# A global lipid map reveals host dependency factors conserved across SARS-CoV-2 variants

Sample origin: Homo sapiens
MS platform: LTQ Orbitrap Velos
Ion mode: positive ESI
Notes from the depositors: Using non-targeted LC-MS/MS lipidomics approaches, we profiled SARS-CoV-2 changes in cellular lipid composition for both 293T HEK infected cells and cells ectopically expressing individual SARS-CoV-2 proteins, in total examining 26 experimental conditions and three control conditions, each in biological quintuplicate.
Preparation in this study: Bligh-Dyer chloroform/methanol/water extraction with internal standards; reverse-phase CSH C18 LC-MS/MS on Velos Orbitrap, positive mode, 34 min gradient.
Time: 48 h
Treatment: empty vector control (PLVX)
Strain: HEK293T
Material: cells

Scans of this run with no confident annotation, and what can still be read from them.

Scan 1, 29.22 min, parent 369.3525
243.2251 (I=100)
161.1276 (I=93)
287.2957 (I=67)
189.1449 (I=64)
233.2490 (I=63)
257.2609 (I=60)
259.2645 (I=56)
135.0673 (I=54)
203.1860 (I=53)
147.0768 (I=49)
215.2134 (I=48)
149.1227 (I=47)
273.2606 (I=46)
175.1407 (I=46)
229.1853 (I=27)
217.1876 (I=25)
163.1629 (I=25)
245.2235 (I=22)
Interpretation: Ion formula C27H45+; adduct and structure open. A better scan would help confirm this. Some main peaks are unassigned, so the spectrum may be mixed.

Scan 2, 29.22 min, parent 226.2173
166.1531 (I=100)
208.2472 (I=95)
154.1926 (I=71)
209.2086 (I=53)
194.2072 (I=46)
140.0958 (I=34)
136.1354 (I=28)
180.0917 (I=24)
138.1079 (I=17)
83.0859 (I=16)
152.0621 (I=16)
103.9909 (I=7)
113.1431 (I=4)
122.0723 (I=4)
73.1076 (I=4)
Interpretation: Ion formula probably C14H28NO+. A better scan would help confirm this. Some main peaks are unassigned, so the spectrum may be mixed.

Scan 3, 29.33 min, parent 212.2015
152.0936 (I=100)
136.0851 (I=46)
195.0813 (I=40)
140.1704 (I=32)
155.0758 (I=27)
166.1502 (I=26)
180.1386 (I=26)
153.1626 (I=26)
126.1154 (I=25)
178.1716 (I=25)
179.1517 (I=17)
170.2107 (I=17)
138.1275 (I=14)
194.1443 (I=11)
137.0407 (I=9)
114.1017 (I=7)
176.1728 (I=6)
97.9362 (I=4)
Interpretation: Ion formula probably C13H26NO+. A better scan would help confirm this. Some main peaks are unassigned, so the spectrum may be mixed.

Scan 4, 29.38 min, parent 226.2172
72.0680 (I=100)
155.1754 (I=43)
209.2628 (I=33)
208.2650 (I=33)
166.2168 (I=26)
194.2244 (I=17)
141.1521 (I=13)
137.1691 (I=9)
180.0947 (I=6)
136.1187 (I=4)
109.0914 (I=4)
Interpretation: Ion formula probably C14H28NO+. A better scan would help confirm this. Some main peaks are unassigned, so the spectrum may be mixed.

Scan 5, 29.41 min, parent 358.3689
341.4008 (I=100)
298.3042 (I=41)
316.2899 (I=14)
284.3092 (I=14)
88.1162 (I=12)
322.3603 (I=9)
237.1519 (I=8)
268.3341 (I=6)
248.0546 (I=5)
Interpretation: Ion formula probably C22H48NO2+.

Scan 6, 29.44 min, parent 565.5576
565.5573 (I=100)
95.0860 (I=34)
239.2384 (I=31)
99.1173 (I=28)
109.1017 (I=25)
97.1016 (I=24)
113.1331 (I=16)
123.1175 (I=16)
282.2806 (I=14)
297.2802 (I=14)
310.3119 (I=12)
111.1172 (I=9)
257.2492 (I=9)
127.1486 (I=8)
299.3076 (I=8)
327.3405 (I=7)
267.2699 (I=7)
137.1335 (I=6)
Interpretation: Tentative formulas, best first: C37H73O3+ (79% of fragment height). Top candidate: [M+H]+ of C37H72O3. If C37H73O3+: assigned ions: 297.2802 C19H37O2+, 267.2699 C18H35O+, 257.2492 C16H33O2+, 239.2384 C16H31O+, 137.1335 C10H17+, 127.1486 C9H19+, 123.1175 C9H15+, 113.1331 C8H17+, 111.1172 C8H15+, 109.1017 C8H13+, 99.1173 C7H15+, 97.1016 C7H13+, 95.0860 C7H11+.

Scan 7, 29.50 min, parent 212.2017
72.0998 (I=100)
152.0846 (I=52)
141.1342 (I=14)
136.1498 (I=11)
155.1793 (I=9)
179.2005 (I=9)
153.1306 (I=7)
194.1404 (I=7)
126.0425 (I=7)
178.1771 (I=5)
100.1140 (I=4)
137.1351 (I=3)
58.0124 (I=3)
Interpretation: Ion formula probably C13H26NO+. Some main peaks are unassigned, so the spectrum may be mixed.

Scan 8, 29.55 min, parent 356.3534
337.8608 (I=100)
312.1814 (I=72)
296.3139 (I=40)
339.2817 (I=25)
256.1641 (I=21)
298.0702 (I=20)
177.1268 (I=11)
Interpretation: Ion formula probably C22H46NO2+.

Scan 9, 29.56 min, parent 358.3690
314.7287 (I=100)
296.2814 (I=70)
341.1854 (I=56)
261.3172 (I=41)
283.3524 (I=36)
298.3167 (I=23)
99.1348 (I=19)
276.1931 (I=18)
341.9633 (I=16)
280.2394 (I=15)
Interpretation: Ion formula probably C22H48NO2+. Some main peaks are unassigned, so the spectrum may be mixed.

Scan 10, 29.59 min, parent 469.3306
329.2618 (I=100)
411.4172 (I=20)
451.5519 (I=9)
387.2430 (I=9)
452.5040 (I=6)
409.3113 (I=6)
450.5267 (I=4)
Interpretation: Ion formula probably C28H46NaO4+. A better scan would help confirm this. Some main peaks are unassigned, so the spectrum may be mixed.

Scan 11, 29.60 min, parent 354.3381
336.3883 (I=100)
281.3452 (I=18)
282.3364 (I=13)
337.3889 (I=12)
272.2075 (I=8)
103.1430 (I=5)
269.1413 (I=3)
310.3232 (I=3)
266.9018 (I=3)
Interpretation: Ion formula probably C22H44NO2+. Some main peaks are unassigned, so the spectrum may be mixed.

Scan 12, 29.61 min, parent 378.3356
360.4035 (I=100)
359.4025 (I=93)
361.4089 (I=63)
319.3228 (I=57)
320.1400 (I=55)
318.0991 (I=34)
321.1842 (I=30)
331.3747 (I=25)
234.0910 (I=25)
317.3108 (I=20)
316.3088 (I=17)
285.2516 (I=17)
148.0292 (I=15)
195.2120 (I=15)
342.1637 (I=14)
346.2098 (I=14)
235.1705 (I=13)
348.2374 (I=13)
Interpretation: Ion formula probably C22H45NNaO2+. This ion alone may not settle the call. Some main peaks are unassigned, so the spectrum may be mixed.

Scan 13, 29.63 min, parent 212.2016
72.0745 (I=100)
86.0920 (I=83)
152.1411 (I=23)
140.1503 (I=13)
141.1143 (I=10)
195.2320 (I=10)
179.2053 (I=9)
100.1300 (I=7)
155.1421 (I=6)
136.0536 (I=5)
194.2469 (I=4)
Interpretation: Ion formula probably C13H26NO+. Some main peaks are unassigned, so the spectrum may be mixed.

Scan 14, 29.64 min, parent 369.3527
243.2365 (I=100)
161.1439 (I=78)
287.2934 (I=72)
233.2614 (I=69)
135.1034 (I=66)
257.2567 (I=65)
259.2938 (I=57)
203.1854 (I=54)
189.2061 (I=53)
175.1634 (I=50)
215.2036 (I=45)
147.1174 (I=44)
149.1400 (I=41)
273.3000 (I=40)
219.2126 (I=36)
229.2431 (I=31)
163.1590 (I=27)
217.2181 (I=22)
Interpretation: Ion formula C27H45+; adduct and structure open. A better scan would help confirm this. Some main peaks are unassigned, so the spectrum may be mixed.

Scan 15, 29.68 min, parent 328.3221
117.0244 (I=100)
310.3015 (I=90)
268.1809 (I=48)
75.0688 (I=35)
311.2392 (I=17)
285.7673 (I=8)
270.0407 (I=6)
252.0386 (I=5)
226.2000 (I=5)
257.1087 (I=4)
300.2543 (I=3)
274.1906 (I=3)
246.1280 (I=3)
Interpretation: Ion formula probably C20H42NO2+. Some main peaks are unassigned, so the spectrum may be mixed.

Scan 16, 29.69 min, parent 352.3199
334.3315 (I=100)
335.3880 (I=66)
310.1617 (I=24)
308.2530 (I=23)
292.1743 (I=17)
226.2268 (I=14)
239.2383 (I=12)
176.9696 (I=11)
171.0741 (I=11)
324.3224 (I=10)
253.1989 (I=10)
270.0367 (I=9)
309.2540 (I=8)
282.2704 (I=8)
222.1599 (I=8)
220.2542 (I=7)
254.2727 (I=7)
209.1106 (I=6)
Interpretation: Ion formula probably C20H43NNaO2+. This ion alone may not settle the call. Some main peaks are unassigned, so the spectrum may be mixed.

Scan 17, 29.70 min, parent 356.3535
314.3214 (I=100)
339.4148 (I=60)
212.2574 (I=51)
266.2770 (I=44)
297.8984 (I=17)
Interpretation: Ion formula C22H46NO2+; adduct and structure open. Some main peaks are unassigned, so the spectrum may be mixed.

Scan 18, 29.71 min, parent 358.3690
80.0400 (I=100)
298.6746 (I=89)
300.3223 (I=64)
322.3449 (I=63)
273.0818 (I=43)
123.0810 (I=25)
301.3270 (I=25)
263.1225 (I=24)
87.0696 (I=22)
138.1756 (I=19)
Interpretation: Ion formula probably C22H48NO2+. Some main peaks are unassigned, so the spectrum may be mixed.

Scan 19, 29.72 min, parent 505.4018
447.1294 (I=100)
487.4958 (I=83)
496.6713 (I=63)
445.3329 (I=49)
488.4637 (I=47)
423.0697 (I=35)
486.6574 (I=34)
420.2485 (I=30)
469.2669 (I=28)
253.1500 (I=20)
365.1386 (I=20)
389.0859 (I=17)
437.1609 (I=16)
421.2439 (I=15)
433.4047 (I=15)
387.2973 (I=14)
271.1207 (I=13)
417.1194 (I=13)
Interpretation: Ion formula probably C30H53N2O4+. A better scan would help confirm this. Some main peaks are unassigned, so the spectrum may be mixed.

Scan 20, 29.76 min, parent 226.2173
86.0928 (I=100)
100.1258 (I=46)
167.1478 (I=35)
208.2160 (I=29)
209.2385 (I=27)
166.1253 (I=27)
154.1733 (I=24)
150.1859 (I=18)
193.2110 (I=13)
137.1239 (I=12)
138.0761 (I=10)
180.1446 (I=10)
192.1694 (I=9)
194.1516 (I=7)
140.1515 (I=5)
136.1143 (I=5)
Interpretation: Ion formula probably C14H28NO+. Some main peaks are unassigned, so the spectrum may be mixed.

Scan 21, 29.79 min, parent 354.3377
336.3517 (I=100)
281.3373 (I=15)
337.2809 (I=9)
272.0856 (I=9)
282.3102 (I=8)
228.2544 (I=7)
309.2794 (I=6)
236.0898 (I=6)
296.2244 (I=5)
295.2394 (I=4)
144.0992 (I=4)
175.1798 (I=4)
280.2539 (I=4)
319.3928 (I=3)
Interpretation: Ion formula probably C22H44NO2+. Some main peaks are unassigned, so the spectrum may be mixed.

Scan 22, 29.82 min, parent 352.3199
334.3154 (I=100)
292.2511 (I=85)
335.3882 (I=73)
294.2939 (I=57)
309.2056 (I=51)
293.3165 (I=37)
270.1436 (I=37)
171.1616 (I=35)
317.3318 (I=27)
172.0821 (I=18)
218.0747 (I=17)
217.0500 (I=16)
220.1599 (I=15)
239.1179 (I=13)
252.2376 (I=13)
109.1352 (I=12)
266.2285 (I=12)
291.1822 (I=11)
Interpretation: Ion formula probably C20H43NNaO2+. This ion alone may not settle the call. Some main peaks are unassigned, so the spectrum may be mixed.

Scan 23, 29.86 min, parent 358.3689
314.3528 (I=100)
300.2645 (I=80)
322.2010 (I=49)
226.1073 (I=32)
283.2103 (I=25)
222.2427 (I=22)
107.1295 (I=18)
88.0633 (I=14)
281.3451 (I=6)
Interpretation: Ion formula probably C22H48NO2+. Some main peaks are unassigned, so the spectrum may be mixed.

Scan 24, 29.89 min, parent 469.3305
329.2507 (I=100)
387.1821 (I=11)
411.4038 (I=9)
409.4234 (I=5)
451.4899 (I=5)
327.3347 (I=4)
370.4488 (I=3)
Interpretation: Ion formula probably C28H46NaO4+. A better scan would help confirm this.

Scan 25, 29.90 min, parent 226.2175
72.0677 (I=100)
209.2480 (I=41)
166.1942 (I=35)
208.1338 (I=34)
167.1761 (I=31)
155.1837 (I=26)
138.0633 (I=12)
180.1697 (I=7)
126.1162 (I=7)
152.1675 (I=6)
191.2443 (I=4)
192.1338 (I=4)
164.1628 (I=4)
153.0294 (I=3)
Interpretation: Ion formula probably C14H28NO+. A better scan would help confirm this. Some main peaks are unassigned, so the spectrum may be mixed.
